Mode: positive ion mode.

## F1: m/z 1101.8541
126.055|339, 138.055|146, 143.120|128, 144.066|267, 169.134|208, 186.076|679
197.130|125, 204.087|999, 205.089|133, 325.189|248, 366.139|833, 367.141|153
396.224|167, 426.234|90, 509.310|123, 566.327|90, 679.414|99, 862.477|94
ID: Low-mass fragments fit 169.134 C9H17N2O+, 144.066 C6H10NO3+, 126.055 C6H8NO2+. No confident formula. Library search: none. tR 4.4 min.

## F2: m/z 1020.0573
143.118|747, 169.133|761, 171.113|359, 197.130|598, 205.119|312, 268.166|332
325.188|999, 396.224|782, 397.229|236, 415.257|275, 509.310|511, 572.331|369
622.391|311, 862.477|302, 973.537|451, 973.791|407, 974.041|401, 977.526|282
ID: Low-mass fragments fit 143.118 C7H15N2O+. No confident formula. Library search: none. tR 4.5 min.

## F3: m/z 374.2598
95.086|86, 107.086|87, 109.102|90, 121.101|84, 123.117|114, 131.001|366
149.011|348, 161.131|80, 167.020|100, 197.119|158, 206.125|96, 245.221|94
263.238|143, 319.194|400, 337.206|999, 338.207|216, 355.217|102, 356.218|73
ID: Low-mass fragments fit 123.117 C9H15+, 109.102 C8H13+, 107.086 C8H11+, 95.086 C7H11+. No confident formula. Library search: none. tR 7.6 min.

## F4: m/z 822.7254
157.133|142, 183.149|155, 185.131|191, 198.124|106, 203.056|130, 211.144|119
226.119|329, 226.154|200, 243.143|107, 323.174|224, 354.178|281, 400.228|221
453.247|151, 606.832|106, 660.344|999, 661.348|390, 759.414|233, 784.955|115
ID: No confident formula. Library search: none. tR 4.2 min.

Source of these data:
Source: Homo sapiens
Acquired on: maXis
Preparation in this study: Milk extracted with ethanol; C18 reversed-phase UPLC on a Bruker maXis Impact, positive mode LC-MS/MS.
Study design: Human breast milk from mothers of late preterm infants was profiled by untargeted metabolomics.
Sample metadata: clinical group: healthy; extract: ethanol; method: C18 RP-UPLC, positive mode, Bruker maXis Impact; material: breast milk
